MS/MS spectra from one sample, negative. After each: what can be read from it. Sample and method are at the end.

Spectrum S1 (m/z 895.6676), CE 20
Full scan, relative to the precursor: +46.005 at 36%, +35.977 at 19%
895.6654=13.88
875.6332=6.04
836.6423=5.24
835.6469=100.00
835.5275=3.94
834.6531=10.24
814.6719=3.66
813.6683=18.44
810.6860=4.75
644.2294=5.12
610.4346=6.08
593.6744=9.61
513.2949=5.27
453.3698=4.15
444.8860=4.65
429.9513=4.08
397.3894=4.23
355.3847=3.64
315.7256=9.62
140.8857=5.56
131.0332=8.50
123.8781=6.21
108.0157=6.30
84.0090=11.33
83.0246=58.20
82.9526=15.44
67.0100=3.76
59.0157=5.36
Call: Precursor loses C2H4O2 to 835.6469. Elutes at 12.0 min.

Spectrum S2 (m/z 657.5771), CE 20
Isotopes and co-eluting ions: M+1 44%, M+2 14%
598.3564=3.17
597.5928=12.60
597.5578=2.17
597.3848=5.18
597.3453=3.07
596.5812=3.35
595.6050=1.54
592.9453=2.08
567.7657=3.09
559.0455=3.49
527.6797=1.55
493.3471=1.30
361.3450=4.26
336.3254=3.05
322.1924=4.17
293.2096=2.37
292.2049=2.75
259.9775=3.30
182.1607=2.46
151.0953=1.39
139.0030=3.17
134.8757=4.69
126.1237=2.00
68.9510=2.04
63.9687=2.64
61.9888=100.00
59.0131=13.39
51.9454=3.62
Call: Tentative formulas, best first: C38H77N2O6- (62% of fragment height). Elutes at 12.0 min.

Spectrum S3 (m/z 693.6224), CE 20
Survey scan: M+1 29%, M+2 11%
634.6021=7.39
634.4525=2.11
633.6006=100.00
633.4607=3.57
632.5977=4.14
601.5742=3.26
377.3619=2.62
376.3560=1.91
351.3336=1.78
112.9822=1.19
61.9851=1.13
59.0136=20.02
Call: Precursor loses C2H4O2 to 633.6006. Elutes at 12.1 min.

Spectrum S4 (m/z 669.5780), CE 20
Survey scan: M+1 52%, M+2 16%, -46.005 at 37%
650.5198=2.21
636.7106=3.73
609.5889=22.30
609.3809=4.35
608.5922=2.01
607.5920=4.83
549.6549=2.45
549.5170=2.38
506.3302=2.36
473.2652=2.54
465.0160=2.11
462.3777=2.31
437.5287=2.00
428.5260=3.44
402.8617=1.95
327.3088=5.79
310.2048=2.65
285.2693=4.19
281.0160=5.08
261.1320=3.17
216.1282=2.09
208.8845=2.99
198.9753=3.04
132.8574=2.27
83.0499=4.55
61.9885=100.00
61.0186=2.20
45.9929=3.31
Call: Tentative formulas, best first: C39H77N2O6- (66% of fragment height). Elutes at 12.1 min.

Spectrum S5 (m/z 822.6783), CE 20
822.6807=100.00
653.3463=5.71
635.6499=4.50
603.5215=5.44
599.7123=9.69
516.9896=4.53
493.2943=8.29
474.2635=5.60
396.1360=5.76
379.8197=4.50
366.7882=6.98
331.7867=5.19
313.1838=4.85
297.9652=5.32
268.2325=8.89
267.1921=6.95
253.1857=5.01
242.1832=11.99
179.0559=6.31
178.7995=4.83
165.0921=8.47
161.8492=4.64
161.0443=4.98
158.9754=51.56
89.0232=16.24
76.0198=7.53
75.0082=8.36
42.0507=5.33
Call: Not annotated. The spectrum may be mixed. Elutes at 12.1 min.

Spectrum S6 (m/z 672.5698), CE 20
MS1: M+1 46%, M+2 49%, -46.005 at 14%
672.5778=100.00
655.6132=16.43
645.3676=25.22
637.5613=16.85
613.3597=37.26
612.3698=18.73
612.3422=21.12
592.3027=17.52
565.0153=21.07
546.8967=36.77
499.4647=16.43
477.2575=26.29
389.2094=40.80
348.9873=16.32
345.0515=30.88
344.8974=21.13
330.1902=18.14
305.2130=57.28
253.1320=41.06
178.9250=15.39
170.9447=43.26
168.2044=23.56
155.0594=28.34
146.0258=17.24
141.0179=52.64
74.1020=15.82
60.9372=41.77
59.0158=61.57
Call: Ion formula probably C40H79ClNO4-. Another ion of the same compound would help confirm this. Some main peaks are unassigned, so the spectrum may be mixed. Elutes at 12.1 min.

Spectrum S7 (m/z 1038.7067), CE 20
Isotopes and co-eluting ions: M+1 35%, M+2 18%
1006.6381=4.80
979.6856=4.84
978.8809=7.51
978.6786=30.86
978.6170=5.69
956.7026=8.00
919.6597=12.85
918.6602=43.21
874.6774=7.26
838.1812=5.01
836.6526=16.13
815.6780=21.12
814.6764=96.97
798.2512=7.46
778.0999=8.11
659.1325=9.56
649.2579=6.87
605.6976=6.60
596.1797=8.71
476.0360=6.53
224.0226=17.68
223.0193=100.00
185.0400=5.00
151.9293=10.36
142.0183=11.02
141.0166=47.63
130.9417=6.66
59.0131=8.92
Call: Precursor loses C2H4O2 to 978.6786. Elutes at 12.1 min.

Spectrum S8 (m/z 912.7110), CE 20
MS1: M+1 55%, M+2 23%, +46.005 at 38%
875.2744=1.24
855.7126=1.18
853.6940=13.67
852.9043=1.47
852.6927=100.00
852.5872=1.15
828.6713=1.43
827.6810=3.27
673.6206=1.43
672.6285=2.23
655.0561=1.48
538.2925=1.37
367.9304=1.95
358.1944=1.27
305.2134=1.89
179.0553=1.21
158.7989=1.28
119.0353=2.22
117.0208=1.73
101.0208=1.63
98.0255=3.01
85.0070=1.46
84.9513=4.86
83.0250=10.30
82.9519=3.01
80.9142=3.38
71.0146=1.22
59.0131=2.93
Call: Ion formula probably C52H98NO11-. Estimated probability 0.74. Elutes at 12.1 min.
Peak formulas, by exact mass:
852.6927 = C50H94NO9- (loss of C2H4O2)

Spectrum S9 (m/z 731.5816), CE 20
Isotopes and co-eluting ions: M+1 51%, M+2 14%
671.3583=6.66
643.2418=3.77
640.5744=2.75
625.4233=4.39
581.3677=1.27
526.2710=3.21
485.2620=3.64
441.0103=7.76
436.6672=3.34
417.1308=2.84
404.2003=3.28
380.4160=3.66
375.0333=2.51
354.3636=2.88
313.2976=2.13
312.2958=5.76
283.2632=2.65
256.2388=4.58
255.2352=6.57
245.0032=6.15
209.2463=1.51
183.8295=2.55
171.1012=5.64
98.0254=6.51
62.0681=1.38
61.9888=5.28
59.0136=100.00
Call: No confident match or formula. Elutes at 12.1 min.

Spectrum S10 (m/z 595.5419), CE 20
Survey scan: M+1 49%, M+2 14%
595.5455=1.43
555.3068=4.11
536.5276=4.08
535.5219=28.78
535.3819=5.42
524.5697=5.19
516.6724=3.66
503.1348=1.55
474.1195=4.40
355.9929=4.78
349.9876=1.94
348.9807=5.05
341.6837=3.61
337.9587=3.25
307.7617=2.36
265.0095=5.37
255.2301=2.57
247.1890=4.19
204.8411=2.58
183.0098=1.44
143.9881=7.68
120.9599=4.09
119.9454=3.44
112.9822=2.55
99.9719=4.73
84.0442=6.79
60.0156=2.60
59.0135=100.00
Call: Precursor loses C2H4O2 to 535.5219. Tentative formulas, best first: C36H71N2O4- (41% of fragment height). Elutes at 12.2 min.

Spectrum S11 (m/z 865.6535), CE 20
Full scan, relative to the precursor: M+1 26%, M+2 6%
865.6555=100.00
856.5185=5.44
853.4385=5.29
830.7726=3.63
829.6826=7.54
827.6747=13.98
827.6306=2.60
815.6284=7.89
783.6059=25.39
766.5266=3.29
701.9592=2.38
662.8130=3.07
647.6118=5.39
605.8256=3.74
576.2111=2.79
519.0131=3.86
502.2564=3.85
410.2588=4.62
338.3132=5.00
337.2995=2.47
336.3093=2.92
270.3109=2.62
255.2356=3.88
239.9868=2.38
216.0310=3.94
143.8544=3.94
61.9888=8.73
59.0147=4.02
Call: Precursor loses HCl to 829.6826. Elutes at 12.2 min.

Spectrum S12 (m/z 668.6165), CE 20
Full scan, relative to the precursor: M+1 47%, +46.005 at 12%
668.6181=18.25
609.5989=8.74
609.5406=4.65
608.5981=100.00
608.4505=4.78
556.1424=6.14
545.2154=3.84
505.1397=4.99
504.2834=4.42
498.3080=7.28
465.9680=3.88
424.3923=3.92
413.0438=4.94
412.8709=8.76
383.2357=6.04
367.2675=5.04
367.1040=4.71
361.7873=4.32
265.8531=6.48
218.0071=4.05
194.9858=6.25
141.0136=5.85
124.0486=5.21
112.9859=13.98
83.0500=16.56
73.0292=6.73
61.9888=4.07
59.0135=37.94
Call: Precursor loses C2H4O2 to 608.5981. Tentative formulas, best first: C41H82NO5- (51% of fragment height). Elutes at 12.2 min.

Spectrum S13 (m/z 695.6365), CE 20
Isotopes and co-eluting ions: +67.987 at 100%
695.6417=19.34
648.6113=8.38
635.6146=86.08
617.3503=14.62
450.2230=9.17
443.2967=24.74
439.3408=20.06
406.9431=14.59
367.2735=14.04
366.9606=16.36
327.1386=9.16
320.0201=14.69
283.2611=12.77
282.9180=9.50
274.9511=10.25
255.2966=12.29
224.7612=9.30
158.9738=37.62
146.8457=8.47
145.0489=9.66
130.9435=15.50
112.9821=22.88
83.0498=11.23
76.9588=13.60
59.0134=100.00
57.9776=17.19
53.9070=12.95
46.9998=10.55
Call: Precursor loses C2H4O2 to 635.6146. Elutes at 12.2 min.

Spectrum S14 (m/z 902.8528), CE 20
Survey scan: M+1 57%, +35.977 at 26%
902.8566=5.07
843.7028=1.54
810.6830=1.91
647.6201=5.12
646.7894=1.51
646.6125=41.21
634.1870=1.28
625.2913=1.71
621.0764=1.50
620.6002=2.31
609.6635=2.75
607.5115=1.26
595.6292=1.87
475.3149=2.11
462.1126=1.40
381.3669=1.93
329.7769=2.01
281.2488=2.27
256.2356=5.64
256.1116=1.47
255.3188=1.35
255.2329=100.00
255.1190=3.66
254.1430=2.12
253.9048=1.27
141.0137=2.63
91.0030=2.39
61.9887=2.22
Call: Ion formula probably C58H112NO5-. Estimated probability 0.57. Elutes at 12.2 min.
Peak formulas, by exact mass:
902.8566 = C58H112NO5- precursor
646.6125 = C42H80NO3-
255.2329 = C16H31O2-

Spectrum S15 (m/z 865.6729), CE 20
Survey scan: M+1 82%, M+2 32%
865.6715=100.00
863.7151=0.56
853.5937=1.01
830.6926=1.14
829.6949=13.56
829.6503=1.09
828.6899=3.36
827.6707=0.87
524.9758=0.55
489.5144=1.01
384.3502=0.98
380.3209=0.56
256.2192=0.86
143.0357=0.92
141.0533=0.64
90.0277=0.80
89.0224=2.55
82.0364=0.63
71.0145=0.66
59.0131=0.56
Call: Precursor loses HCl to 829.6949. Elutes at 12.2 min.

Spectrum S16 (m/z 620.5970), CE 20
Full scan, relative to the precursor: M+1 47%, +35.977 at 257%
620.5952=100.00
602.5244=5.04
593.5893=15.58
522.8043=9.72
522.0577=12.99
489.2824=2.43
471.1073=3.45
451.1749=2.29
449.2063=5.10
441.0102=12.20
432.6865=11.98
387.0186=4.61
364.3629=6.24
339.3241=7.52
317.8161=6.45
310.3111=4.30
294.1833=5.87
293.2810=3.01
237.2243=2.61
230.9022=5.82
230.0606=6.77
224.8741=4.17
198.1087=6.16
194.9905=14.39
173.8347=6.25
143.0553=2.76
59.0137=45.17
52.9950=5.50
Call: Precursor loses HCN to 593.5893. Elutes at 12.2 min.

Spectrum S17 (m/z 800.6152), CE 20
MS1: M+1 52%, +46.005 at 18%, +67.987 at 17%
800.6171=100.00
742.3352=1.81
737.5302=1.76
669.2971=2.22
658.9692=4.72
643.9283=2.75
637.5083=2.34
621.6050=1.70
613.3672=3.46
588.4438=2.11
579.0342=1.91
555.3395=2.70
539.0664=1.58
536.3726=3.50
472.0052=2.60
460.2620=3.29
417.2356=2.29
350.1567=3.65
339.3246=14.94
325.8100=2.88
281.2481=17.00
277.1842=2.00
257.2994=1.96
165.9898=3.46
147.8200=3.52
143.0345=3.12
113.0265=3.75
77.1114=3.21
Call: A weak lead: PE 40:1, C45H88NO8P, [M-H]-. Estimated probability 0.57. Elutes at 12.2 min.
Peak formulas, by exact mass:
800.6171 = C45H87NO8P- precursor
536.3726 = C27H55NO7P-
339.3246 = C22H43O2-
281.2481 = C18H33O2-
165.9898 = C3H5NO5P-
143.0345 = C6H7O4-

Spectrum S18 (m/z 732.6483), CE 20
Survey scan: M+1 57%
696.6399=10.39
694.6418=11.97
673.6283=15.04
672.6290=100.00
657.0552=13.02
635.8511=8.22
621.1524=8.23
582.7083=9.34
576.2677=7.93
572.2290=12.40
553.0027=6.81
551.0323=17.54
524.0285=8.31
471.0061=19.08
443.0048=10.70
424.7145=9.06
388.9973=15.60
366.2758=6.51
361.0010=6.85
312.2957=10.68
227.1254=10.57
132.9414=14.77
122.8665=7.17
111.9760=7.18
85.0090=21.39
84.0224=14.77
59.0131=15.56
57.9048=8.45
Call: Precursor loses C2H4O2 to 672.6290. Elutes at 12.3 min.

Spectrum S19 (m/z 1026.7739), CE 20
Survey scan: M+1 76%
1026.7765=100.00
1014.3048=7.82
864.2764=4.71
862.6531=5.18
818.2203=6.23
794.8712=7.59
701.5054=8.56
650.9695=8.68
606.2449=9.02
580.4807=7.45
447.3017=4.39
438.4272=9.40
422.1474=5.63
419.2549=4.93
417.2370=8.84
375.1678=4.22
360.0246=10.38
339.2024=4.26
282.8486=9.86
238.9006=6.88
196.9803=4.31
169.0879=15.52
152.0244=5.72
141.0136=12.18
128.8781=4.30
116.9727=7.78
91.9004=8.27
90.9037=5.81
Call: Ion formula probably C58H109NO11P-. Elutes at 12.3 min.

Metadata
Study organism: Mesocricetus auratus
MS platform: Agilent 6545 QTOF
Sample: material: Brain; chromatography: Reversed phase; Agilent InfinityLab Poroshell 120 EC-C18 (100 x 3mm,2.7um)
Project: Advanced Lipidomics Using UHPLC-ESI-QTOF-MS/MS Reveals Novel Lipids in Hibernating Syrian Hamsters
